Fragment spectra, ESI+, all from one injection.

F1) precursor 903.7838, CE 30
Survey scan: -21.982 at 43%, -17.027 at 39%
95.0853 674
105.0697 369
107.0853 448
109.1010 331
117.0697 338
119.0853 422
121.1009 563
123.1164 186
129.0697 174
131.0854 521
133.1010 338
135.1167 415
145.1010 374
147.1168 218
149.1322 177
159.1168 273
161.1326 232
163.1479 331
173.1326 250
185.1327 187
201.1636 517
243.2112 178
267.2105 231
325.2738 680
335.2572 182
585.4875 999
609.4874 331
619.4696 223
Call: Best ion formula, uncertain: C56H104NO7+. Eluted at 20.1 min.

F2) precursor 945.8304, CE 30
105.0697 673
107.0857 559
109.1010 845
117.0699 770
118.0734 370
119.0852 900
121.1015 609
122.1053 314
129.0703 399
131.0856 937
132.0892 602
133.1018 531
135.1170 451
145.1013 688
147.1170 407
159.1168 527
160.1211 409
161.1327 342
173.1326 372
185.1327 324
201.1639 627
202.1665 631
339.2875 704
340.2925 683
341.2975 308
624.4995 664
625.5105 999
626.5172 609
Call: Best ion formula, uncertain: C63H109O5+. The spectrum may be mixed. Eluted at 20.1 min.
Annotated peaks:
- 201.1639 = C15H21+
- 185.1327 = C14H17+
- 173.1326 = C13H17+
- 161.1327 = C12H17+
- 159.1168 = C12H15+
- 147.1170 = C11H15+
- 145.1013 = C11H13+
- 135.1170 = C10H15+
- 133.1018 = C10H13+
- 131.0856 = C10H11+
- 129.0703 = C10H9+
- 121.1015 = C9H13+
- 119.0852 = C9H11+
- 117.0699 = C9H9+
- 109.1010 = C8H13+
- 107.0857 = C8H11+
- 105.0697 = C8H9+

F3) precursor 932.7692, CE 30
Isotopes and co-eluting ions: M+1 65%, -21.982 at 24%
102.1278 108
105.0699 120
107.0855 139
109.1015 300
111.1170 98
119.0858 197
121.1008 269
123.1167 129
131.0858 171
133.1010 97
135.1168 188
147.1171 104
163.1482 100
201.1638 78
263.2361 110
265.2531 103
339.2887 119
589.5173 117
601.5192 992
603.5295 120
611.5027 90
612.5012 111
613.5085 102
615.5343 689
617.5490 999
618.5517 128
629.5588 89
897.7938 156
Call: Best ion formula, uncertain: C60H102NO6+. Eluted at 20.1 min.
Annotated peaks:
- 617.5490 = C40H73O4+
- 615.5343 = C40H71O4+
- 611.5027 = C40H67O4+
- 601.5192 = C39H69O4+
- 589.5173 = C38H69O4+
- 339.2887 = C21H39O3+
- 263.2361 = C18H31O+
- 201.1638 = C15H21+
- 163.1482 = C12H19+
- 147.1171 = C11H15+
- 135.1168 = C10H15+
- 133.1010 = C10H13+
- 131.0858 = C10H11+
- 123.1167 = C9H15+
- 121.1008 = C9H13+
- 119.0858 = C9H11+
- 111.1170 = C8H15+
- 109.1015 = C8H13+
- 107.0855 = C8H11+
- 105.0699 = C8H9+

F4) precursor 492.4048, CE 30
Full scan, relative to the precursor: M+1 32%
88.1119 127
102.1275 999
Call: Best ion formula, uncertain: C30H54NO4+. Eluted at 20.1 min.
Annotated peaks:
- 102.1275 = C6H16N+
- 88.1119 = C5H14N+

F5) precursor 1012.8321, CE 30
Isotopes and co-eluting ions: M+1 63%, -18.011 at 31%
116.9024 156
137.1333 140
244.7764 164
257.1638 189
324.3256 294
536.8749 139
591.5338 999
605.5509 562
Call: C59H115NO9P+; most likely C59H114NO9P as [M+H]+. No structure assigned. Class: Glycerophospholipids. This scan alone may not settle the call. Eluted at 20.1 min.
Ranked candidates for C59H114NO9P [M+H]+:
- CCCCCCCCC=CCCCCCCCC(=O)OC(COC(=O)CCCCCCCCCCCCCCCCC)COP(=O)(O)OCCNC(=O)CCCCCCCCCCCCCCCCC, p=0.36
- CCCCCCCCC=CCCCCCCCCCCCCCCCC(=O)OC(COC(=O)CCCCCCCCC)COP(=O)(O)OCCNC(=O)CCCCCCCCCCCCCCCCC, p=0.03
- not listed, p=0.61
Annotated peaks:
- 605.5509 = C39H73O4+
- 591.5338 = C38H71O4+
- 324.3256 = C21H42NO+

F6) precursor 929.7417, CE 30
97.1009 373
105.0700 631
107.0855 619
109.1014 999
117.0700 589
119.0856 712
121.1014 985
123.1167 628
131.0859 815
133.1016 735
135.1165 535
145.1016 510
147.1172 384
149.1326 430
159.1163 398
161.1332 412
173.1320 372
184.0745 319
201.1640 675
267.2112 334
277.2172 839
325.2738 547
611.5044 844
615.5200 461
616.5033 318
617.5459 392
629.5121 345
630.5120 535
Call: Low-mass fragments fit 173.1320 C13H17+, 159.1163 C12H15+, 149.1326 C11H17+, 135.1165 C10H15+, 123.1167 C9H15+, 121.1014 C9H13+, 119.0856 C9H11+, 117.0700 C9H9+, 109.1014 C8H13+, 107.0855 C8H11+, 105.0700 C8H9+, 97.1009 C7H13+. Formula: undetermined. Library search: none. The spectrum may be mixed. Eluted at 20.1 min.

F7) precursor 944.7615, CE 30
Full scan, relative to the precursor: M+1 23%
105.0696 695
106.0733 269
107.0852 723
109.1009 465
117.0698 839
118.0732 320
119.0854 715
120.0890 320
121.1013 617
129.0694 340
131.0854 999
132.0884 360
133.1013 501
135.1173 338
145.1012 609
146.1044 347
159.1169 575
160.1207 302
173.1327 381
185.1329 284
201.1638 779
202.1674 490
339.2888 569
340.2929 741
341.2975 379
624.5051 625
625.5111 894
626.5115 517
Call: Best ion formula, uncertain: C61H100NO6+. Class: Glycerolipids. What was isolated is the M+2 isotope of that ion. Eluted at 20.1 min.

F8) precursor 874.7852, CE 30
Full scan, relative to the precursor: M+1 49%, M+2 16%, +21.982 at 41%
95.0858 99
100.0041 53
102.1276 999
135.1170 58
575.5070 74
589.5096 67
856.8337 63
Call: Best ion formula, uncertain: C55H104NO6+. Eluted at 20.1 min.
Annotated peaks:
- 135.1170 = C10H15+
- 102.1276 = C6H16N+
- 95.0858 = C7H11+

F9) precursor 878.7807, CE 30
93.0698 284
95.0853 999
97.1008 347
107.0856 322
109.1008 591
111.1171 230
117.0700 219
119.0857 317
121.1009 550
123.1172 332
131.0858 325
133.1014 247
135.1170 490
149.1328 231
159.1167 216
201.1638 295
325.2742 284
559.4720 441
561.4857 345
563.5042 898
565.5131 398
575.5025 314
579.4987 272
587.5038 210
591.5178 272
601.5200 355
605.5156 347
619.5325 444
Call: Best ion formula, uncertain: C54H104NO7+. The spectrum may be mixed. Eluted at 20.1 min.
Annotated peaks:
- 591.5178 = C34H71O7+
- 579.4987 = C36H67O5+
- 575.5025 = C37H67O4+
- 561.4857 = C36H65O4+
- 201.1638 = C15H21+
- 159.1167 = C12H15+
- 149.1328 = C11H17+
- 135.1170 = C10H15+
- 133.1014 = C10H13+
- 131.0858 = C10H11+
- 123.1172 = C9H15+
- 121.1009 = C9H13+
- 119.0857 = C9H11+
- 117.0700 = C9H9+
- 111.1171 = C8H15+
- 109.1008 = C8H13+
- 107.0856 = C8H11+
- 97.1008 = C7H13+
- 95.0853 = C7H11+
- 93.0698 = C7H9+

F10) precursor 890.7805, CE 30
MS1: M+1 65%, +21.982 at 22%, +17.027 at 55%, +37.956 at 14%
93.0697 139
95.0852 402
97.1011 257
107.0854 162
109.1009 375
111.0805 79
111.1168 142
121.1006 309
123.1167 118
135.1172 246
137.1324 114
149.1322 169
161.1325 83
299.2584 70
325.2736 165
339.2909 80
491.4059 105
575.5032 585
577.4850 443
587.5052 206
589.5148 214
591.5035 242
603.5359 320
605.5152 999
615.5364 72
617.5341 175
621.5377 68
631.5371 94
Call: Composition C55H104NO7+; not identified further. Class: Glycerolipids. Eluted at 20.1 min.
Annotated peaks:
- 617.5341 = C36H73O7+
- 575.5032 = C37H67O4+
- 325.2736 = C20H37O3+
- 299.2584 = C18H35O3+
- 161.1325 = C12H17+
- 149.1322 = C11H17+
- 137.1324 = C10H17+
- 135.1172 = C10H15+
- 123.1167 = C9H15+
- 121.1006 = C9H13+
- 111.1168 = C8H15+
- 111.0805 = C7H11O+
- 109.1009 = C8H13+
- 107.0854 = C8H11+
- 97.1011 = C7H13+
- 95.0852 = C7H11+
- 93.0697 = C7H9+

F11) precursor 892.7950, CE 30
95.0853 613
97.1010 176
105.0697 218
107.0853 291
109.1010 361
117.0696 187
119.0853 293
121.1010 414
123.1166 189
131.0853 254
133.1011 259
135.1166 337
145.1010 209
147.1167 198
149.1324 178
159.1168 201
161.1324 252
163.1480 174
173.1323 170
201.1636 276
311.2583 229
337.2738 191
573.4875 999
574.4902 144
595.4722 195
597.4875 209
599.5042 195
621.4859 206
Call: Low-mass fragments fit 173.1323 C13H17+, 163.1480 C12H19+, 161.1324 C12H17+, 159.1168 C12H15+, 149.1324 C11H17+, 147.1167 C11H15+, 145.1010 C11H13+, 135.1166 C10H15+, 133.1011 C10H13+, 131.0853 C10H11+, 123.1166 C9H15+, 121.1010 C9H13+, 119.0853 C9H11+, 117.0696 C9H9+, 109.1010 C8H13+, 107.0853 C8H11+, 105.0697 C8H9+, 97.1010 C7H13+, 95.0853 C7H11+. Formula: undetermined. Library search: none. The spectrum may be mixed. Eluted at 20.1 min.

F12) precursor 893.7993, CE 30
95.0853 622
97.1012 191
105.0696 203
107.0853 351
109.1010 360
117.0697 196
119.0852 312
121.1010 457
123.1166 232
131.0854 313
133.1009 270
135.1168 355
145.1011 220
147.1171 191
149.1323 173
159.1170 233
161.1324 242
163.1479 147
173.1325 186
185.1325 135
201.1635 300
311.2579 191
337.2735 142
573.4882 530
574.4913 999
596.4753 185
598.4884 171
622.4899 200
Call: Best ion formula, uncertain: C55H106NO7+. What was isolated is the M+1 isotope of that ion. The spectrum may be mixed. Eluted at 20.1 min.

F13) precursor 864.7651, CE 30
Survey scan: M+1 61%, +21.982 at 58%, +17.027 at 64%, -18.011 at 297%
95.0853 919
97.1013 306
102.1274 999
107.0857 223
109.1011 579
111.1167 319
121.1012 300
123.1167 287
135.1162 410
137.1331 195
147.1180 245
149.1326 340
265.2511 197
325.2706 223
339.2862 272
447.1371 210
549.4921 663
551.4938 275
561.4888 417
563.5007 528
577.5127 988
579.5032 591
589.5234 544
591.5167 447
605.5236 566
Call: Composition C53H102NO7+; not identified further. This scan alone may not settle the call. Eluted at 20.1 min.

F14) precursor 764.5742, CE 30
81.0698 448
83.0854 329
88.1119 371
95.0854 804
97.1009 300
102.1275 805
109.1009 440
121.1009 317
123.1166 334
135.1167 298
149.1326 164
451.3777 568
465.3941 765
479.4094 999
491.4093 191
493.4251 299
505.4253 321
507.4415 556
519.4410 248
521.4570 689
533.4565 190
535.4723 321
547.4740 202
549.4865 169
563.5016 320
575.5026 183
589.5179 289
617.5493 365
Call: Low-mass fragments fit 149.1326 C11H17+, 135.1167 C10H15+, 123.1166 C9H15+, 121.1009 C9H13+, 109.1009 C8H13+, 102.1275 C6H16N+, 97.1009 C7H13+, 95.0854 C7H11+, 88.1119 C5H14N+, 83.0854 C6H11+, 81.0698 C6H9+. Formula: undetermined. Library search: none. The spectrum may be mixed. Eluted at 20.1 min.

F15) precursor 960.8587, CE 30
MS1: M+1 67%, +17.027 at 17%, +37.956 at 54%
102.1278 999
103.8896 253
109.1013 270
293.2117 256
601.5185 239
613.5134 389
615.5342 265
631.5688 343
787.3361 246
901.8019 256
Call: Low-mass fragments fit 109.1013 C8H13+, 102.1278 C6H16N+. Formula: undetermined. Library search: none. Eluted at 20.1 min.

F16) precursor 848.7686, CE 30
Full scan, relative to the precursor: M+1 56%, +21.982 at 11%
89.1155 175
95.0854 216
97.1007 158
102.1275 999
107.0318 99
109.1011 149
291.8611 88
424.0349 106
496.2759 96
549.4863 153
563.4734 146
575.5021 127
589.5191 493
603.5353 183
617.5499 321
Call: Best ion formula, uncertain: C53H102NO6+. Class: Glycerolipids. Eluted at 20.1 min.
Annotated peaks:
- 617.5499 = C40H73O4+
- 603.5353 = C39H71O4+
- 589.5191 = C38H69O4+
- 575.5021 = C37H67O4+
- 549.4863 = C35H65O4+
- 109.1011 = C8H13+
- 97.1007 = C7H13+
- 95.0854 = C7H11+

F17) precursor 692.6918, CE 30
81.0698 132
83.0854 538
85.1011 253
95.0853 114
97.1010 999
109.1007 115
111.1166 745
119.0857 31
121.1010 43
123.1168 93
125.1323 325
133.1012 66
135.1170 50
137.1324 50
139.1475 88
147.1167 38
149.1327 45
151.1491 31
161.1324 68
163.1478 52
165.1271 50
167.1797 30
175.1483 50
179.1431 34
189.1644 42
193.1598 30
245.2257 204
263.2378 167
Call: C45H90NO3+; most likely C45H86O3 as [M+NH4]+. No structure assigned. The spectrum may be mixed. Eluted at 20.1 min.
Annotated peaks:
- 245.2257 = C18H29+
- 189.1644 = C14H21+
- 175.1483 = C13H19+
- 165.1271 = C11H17O+
- 163.1478 = C12H19+
- 161.1324 = C12H17+
- 149.1327 = C11H17+
- 139.1475 = C10H19+
- 137.1324 = C10H17+
- 135.1170 = C10H15+
- 133.1012 = C10H13+
- 125.1323 = C9H17+
- 123.1168 = C9H15+
- 121.1010 = C9H13+
- 111.1166 = C8H15+
- 109.1007 = C8H13+
- 97.1010 = C7H13+
- 95.0853 = C7H11+
- 85.1011 = C6H13+
- 83.0854 = C6H11+
- 81.0698 = C6H9+

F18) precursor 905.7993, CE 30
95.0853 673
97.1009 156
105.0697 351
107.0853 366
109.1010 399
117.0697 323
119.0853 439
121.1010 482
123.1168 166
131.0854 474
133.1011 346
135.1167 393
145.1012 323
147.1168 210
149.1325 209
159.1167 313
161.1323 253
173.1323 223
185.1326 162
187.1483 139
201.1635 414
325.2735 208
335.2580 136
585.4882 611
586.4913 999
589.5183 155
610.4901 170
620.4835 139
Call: Composition C56H106NO7+; not identified further. Class: Glycerolipids. What was isolated is the M+1 isotope of that ion. The spectrum may be mixed. Eluted at 20.1 min.

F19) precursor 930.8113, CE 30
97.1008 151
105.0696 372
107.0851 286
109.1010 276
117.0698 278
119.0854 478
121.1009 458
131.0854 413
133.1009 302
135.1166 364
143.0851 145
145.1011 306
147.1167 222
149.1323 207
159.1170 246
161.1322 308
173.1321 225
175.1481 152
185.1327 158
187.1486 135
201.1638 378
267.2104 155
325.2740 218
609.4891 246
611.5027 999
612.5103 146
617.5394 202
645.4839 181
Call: Low-mass fragments fit 173.1321 C13H17+, 161.1322 C12H17+, 159.1170 C12H15+, 149.1323 C11H17+, 147.1167 C11H15+, 145.1011 C11H13+, 143.0851 C11H11+, 135.1166 C10H15+, 133.1009 C10H13+, 131.0854 C10H11+, 121.1009 C9H13+, 119.0854 C9H11+, 117.0698 C9H9+, 109.1010 C8H13+, 107.0851 C8H11+, 105.0696 C8H9+, 97.1008 C7H13+. Formula: undetermined. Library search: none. The spectrum may be mixed. Eluted at 20.1 min.

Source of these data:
Species: Caenorhabditis elegans
MS platform: Thermo Orbitrap ID-X Tribrid
Genotype: wild type
Material: whole worms (day 1 adults)
Method: positive mode lipidomics, C18
Time: day 1 adult
Medium: NGM plates with OP50, 51 mM NaCl
Run details: sample source: C.Elegans tissue
Title: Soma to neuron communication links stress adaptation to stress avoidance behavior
